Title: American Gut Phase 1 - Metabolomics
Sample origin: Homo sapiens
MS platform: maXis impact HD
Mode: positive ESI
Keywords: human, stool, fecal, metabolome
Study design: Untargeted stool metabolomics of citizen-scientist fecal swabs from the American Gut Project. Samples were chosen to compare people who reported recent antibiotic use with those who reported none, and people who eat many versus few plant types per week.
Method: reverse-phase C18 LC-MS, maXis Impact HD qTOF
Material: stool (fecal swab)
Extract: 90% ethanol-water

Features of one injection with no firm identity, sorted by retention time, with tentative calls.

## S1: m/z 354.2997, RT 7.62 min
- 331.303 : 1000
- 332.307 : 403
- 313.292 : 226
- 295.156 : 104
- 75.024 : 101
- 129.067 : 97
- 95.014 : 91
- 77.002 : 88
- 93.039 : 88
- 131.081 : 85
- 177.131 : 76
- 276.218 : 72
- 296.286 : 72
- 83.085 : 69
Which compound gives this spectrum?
Fragments with one fitting formula: 131.081 C5H11N2O2+, 83.085 C6H11+. Formula: undetermined. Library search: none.

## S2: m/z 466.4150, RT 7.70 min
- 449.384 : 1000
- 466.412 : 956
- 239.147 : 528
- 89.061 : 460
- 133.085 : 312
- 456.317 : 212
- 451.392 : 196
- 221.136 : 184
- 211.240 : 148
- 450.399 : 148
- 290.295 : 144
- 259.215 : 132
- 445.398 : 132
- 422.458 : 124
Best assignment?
Formula: undetermined. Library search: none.

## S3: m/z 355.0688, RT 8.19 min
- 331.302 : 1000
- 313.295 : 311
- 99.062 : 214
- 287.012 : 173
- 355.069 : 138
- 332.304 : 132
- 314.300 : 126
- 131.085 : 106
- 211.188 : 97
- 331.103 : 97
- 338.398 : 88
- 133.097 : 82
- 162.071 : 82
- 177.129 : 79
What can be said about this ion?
Fragments with one fitting formula: 133.097 C5H13N2O2+, 131.085 C10H11+. Formula: undetermined. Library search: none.

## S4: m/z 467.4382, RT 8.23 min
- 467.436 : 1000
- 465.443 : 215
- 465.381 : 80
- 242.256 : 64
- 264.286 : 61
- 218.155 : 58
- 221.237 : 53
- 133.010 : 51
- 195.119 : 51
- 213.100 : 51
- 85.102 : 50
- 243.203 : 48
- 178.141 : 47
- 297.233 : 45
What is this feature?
Fragments with one fitting formula: 85.102 C6H13+. Formula: undetermined. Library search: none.

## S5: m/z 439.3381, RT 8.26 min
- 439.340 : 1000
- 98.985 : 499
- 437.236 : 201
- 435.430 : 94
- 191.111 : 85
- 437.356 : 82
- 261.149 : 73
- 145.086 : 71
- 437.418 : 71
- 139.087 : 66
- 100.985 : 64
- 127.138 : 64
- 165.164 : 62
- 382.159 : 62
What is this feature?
Fragments with one fitting formula: 165.164 C12H21+, 139.087 C7H11N2O+. Formula: undetermined. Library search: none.

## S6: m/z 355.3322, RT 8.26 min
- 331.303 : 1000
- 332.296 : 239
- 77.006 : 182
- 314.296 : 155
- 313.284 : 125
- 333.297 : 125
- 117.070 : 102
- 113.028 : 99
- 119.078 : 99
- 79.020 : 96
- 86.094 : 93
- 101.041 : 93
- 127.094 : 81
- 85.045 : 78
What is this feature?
Losses from the precursor: C3H6 to 313.284. Fragments with one fitting formula: 117.070 C9H9+. Formula: undetermined. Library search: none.

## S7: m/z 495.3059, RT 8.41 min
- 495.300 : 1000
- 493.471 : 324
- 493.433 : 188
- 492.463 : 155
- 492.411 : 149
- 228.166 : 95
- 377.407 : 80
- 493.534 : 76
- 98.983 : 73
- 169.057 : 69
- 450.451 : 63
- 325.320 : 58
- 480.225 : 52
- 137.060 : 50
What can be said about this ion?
Fragments with one fitting formula: 137.060 C8H9O2+. Formula: undetermined. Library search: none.

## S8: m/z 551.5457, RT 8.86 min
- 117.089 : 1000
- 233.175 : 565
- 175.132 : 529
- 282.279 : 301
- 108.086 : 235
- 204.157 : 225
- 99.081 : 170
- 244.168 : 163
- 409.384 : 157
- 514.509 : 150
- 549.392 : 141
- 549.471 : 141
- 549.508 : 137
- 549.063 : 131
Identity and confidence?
Formula: undetermined. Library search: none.

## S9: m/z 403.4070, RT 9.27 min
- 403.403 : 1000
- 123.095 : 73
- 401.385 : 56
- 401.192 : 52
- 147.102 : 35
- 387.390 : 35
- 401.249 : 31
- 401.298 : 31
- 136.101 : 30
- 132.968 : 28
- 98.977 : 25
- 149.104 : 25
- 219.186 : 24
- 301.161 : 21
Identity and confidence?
Fragments with one fitting formula: 147.102 C7H15O3+. Formula: undetermined. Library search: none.

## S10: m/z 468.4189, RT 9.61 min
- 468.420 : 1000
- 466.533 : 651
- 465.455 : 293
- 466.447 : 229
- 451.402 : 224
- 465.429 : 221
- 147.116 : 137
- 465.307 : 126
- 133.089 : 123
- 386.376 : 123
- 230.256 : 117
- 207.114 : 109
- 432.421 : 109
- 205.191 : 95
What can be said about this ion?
Fragments with one fitting formula: 147.116 C11H15+. Formula: undetermined. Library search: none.

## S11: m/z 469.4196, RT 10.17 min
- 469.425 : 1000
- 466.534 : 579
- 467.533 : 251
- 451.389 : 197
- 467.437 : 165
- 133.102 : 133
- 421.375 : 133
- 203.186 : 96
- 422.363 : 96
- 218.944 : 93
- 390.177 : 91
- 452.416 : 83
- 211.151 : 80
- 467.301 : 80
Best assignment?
Formula: undetermined. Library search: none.

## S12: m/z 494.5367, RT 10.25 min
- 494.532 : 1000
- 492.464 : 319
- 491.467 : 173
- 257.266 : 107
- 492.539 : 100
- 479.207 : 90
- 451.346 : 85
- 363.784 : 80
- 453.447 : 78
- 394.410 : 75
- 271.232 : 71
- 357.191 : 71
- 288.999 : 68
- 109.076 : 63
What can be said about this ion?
Fragments with one fitting formula: 109.076 C6H9N2+. Formula: undetermined. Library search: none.

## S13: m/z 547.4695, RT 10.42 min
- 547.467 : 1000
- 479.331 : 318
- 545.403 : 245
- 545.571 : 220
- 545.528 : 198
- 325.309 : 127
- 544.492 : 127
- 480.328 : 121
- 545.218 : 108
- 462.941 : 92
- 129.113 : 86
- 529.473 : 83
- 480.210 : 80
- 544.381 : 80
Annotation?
Tentative composition C33H64NaO4+. This ion alone may not settle the call.
